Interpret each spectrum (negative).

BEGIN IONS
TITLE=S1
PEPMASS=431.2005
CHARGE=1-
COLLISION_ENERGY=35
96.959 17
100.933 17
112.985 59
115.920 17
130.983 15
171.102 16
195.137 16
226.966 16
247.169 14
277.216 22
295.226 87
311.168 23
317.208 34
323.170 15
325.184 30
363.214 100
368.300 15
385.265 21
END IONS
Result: Likely magnesium adduct ion: MgC15H36N2O8Cl-. Retention 1.9 min.

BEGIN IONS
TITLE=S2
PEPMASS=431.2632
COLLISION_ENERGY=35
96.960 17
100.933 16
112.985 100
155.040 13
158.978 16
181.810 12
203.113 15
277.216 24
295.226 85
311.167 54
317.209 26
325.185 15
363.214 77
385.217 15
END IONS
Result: Best ion formula, uncertain: C22H39O8-. This ion alone may not settle the call. The spectrum may be mixed. Retention 1.9 min.
Peaks: 277.216 C18H29O2- | 295.226 C18H31O3- | 311.167 C13H27O8- | 317.209 C20H29O3- | 325.185 C14H29O8- | 363.214 C21H31O5- (CH8O3 lost)

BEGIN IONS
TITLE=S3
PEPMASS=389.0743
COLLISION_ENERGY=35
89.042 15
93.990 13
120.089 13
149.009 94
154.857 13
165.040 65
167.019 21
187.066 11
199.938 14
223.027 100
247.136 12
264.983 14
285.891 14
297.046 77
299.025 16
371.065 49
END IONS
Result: Mass differences fit H2O to 371.065. Formula candidates: C14H18N2O9P- (78% of fragment height); C17H17N4O3S2- (83% of fragment height); C16H13N4O8- (78% of fragment height). Top candidate: [M-H]- of C14H19N2O9P. If C14H18N2O9P-: peaks explained: 371.065 C14H16N2O8P-, 299.025 C7H12N2O9P-, 297.046 C8H14N2O8P-, 223.027 C9H8N2O3P-, 165.040 C5H9O6-, 149.009 C4H5O6-. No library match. The spectrum may be mixed. Retention 1.9 min.

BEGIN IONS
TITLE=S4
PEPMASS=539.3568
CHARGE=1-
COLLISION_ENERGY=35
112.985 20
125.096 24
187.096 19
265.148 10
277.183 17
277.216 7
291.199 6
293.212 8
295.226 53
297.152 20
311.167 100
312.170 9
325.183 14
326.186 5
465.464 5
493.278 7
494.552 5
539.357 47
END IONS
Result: Best ion formula, uncertain: C30H51O8-. Retention 1.8 min.
Peaks: 125.096 C8H13O- | 187.096 C9H15O4- | 277.183 C17H25O3- | 277.216 C18H29O2- | 293.212 C18H29O3- | 295.226 C18H31O3- | 297.152 C12H25O8- | 311.167 C13H27O8- | 325.183 C14H29O8- | 539.357 C30H51O8- precursor

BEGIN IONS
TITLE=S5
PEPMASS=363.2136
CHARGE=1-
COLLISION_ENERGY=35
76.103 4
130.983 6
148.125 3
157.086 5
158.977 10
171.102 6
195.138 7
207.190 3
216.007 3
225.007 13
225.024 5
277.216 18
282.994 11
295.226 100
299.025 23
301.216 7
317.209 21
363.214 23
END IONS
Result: Mass differences fit CH2O2 to 317.209. Formula candidates: C21H31O5- (50% of fragment height). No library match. Retention 1.9 min.

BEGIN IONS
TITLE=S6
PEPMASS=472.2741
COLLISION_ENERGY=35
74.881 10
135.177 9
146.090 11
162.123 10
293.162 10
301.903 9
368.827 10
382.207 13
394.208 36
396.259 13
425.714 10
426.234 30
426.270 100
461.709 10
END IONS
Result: Composition C21H38N5O7-; not identified further. This scan alone may not settle the call. The spectrum may be mixed. Retention 1.7 min.
Peaks: 162.123 C6H16N3O2- | 382.207 C17H28N5O5- (C4H10O2 lost) | 394.208 C18H28N5O5- (C3H10O2 lost) | 396.259 C19H34N5O4- (C2H4O3 lost) | 426.234 C19H32N5O6- (C2H6O lost) | 426.270 C20H36N5O5- (CH2O2 lost)

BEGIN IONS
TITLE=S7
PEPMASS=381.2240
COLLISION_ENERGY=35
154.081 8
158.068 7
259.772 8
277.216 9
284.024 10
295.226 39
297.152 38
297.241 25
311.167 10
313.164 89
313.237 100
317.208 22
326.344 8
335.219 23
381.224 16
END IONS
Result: Mass differences fit CH2O2 to 335.219, CH2O2 + H2O to 317.208. Formula candidates: C21H33O6- (70% of fragment height). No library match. Retention 1.9 min.

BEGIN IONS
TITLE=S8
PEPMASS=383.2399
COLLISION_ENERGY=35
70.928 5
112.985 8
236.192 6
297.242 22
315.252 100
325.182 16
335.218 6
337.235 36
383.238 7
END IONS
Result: Mass differences fit CH2O2 to 337.235. No formula scored well. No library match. The spectrum may be mixed. Retention 1.9 min.

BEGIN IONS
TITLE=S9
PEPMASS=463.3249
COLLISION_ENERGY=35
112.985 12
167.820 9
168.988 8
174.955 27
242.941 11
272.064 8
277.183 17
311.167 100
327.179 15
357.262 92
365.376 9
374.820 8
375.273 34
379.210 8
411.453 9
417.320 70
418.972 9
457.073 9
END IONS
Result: Mass differences fit CH2O2 to 417.320. Formula candidates: C24H47O8- (39% of fragment height). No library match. Retention 1.9 min.

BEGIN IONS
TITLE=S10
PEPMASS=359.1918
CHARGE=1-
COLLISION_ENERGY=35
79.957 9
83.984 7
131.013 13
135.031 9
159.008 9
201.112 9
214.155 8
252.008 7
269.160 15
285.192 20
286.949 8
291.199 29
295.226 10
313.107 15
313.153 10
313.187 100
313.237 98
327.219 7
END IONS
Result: Mass differences fit CH2O2 to 313.187, C2H2O3 to 285.192. No formula scored well. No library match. Retention 1.8 min.

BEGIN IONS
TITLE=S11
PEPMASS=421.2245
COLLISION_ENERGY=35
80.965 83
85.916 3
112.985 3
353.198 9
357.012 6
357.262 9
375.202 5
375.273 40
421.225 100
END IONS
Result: C20H37O7S-; most likely C20H38O7S as [M-H]-. No structure assigned. Retention 1.8 min.
Peaks: 80.965 HO3S- | 357.262 C20H37O5- (O2S lost) | 421.225 C20H37O7S- precursor
Structure candidates for C20H38O7S [M-H]-, most likely first: 26% Docusate, CCCCC(CC)COC(=O)CC(C(=O)OCC(CC)CCCC)S(=O)(=O)O | 10% 1,4-dioctoxy-1,4-dioxobutane-2-sulfonic acid, CCCCCCCCOC(=O)CC(C(=O)OCCCCCCCC)S(=O)(=O)O | 8% 2,3-bis(2-ethylhexyl)-2-sulfobutanedioic acid, CCCCC(CC)CC(C(=O)O)C(CC(CC)CCCC)(C(=O)O)S(=O)(=O)O | 56% something else

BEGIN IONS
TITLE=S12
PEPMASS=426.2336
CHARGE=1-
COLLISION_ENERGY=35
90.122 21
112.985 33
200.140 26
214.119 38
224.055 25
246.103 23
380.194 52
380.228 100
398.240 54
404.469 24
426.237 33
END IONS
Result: Mass differences fit CO to 398.240, CH2O2 to 380.228. No formula scored well. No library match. The spectrum may be mixed. Retention 1.8 min.

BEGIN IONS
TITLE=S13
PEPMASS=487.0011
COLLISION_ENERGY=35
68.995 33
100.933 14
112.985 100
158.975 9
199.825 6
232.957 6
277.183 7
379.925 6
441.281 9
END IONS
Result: Reads as inorganic or metal-containing ion. Retention 1.9 min.

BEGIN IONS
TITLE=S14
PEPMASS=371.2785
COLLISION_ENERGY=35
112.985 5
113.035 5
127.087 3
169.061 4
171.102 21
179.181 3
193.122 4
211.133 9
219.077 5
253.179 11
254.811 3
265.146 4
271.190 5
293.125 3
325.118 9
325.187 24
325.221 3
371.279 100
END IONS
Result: C21H39O5-; most likely C21H40O5 as [M-H]-. No structure assigned. Retention 1.7 min.

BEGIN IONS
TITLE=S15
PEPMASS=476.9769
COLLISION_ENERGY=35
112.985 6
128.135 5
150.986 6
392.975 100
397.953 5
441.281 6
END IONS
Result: Reads as inorganic or metal-containing ion. Retention 1.7 min.

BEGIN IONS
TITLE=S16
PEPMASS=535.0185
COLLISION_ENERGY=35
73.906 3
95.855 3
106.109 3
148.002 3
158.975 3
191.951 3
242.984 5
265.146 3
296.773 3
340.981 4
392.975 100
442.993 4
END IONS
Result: Reads as inorganic or metal-containing ion. The spectrum may be mixed. Retention 1.7 min.

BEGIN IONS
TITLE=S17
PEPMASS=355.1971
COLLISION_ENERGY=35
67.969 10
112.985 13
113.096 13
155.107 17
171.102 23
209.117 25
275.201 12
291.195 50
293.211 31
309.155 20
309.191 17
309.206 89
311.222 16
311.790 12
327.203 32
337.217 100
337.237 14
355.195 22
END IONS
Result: Mass differences fit CO to 327.203. No formula scored well. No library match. The spectrum may be mixed. Retention 1.8 min.

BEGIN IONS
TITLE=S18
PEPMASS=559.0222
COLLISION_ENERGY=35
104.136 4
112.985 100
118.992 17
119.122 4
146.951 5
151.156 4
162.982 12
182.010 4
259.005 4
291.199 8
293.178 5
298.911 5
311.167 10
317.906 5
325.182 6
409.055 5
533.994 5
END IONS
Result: Reads as inorganic or metal-containing ion. Retention 1.9 min.

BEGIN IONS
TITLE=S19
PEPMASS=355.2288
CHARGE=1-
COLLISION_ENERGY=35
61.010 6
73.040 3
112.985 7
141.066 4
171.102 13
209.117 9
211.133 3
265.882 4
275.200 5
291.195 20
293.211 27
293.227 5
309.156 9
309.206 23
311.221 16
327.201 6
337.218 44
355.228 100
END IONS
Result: Mass differences fit H2O to 337.218. No formula scored well. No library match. Retention 1.7 min.

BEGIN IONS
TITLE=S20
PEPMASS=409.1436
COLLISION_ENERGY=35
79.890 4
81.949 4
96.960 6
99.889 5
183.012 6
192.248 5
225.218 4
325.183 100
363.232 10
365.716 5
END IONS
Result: Formula candidates: C24H25O4S- (48% of fragment height). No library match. Retention 1.9 min.

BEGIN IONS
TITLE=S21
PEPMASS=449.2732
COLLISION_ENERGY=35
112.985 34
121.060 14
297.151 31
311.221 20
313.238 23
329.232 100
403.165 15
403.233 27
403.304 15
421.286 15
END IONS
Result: Probably MG 18:1;O3, C21H40O7, as [M+HCOO]-. This scan alone may not settle the call. The spectrum may be mixed. Retention 1.8 min.
Peaks: 297.151 C12H25O8- | 311.221 C18H31O4- | 313.238 C18H33O4- | 329.232 C18H33O5- | 403.233 C20H35O8- (C2H6O lost)

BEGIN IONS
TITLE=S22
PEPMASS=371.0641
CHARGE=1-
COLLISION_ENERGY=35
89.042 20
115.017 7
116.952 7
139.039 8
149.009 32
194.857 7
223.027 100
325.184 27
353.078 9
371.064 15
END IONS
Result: Formula candidates: C17H15N4O2S2- (66% of fragment height). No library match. Retention 1.9 min.

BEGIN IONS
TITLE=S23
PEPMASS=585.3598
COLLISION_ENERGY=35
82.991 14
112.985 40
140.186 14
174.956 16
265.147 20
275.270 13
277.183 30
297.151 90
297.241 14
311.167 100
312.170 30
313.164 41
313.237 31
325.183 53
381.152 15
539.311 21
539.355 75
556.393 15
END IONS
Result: Best ion formula, uncertain: C31H53O10-. This ion alone may not settle the call. Retention 1.8 min.
Peaks: 297.151 C19H21O3- | 297.241 C18H33O3- | 311.167 C13H27O8- | 313.164 C16H25O6- | 313.237 C18H33O4- | 325.183 C14H29O8- | 539.355 C30H51O8- (CH2O2 lost)

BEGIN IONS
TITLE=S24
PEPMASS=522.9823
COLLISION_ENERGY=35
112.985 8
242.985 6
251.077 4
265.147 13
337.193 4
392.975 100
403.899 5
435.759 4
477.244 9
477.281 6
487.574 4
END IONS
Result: Reads as inorganic or metal-containing ion. The spectrum may be mixed. Retention 1.7 min.

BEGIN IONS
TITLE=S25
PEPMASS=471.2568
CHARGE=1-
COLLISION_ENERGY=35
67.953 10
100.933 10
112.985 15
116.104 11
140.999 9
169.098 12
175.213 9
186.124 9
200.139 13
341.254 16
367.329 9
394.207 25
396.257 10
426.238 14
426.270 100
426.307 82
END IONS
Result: Composition C22H40NaO9-; not identified further. This ion alone may not settle the call. Some main peaks are unassigned, so the spectrum may be mixed. Retention 1.8 min.

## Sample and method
Sample origin: Homo sapiens
Acquired on: Obitrap ID-X Tribrid
This injection: clinical group: deceased body donor; time: 872 days post-mortem; method: HILIC, negative ESI, metabolomics; decomposition stage: Skeletonised; material: tibial bone
Study: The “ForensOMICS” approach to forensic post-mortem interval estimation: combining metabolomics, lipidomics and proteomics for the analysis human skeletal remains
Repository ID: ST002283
